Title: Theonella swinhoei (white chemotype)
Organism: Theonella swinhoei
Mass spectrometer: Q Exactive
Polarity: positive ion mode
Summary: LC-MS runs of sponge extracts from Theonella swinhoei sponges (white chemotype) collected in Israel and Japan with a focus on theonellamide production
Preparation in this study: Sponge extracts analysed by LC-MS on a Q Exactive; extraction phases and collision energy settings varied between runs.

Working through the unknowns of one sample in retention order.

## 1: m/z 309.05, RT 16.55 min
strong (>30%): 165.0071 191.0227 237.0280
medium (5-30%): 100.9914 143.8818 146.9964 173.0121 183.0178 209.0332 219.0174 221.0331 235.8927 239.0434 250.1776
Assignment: Reads as metal adduct ion. (p = 0.65)

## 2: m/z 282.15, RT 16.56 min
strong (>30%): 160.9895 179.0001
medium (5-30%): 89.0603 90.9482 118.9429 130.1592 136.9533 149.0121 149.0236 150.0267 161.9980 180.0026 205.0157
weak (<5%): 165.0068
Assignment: Fragments with one fitting formula: 130.1592 C8H20N+, 89.0603 C4H9O2+. No formula scored well. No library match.

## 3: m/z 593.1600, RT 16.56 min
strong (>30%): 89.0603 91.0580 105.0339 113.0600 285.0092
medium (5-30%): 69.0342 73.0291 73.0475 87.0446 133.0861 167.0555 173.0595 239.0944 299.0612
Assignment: Fragments with one fitting formula: 113.0600 C6H9O2+, 89.0603 C4H9O2+, 87.0446 C4H7O2+, 73.0291 C3H5O2+, 69.0342 C4H5O+. No formula scored well. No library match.

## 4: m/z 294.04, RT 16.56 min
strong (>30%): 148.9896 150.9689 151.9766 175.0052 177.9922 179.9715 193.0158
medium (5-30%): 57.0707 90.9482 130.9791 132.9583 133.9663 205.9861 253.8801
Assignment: Probably not a sample metabolite as such: iron adduct ion, FeC10H14N4O3+. (p = 0.71)

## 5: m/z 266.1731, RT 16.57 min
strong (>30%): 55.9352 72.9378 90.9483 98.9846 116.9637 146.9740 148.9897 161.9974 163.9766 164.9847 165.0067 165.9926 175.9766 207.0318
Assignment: No formula scored well. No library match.

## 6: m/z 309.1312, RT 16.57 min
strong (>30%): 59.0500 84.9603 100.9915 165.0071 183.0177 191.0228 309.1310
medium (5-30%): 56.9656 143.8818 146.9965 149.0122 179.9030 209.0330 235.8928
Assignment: Fragments with one fitting formula: 59.0500 C3H7O+. No formula scored well. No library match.

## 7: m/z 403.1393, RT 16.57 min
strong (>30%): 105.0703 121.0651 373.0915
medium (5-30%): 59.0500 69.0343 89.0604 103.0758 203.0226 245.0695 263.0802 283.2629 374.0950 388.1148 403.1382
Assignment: Fragments with one fitting formula: 121.0651 C8H9O+, 105.0703 C8H9+, 103.0758 C5H11O2+, 89.0604 C4H9O2+, 69.0343 C4H5O+, 59.0500 C3H7O+. No formula scored well. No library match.

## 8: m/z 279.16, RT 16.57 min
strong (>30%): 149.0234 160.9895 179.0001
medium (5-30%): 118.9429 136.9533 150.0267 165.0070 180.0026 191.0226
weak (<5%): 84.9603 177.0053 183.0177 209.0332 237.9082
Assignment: Probably not a sample metabolite as such: calcium adduct ion, CaC11H26N3ONa+. (p = 0.58)
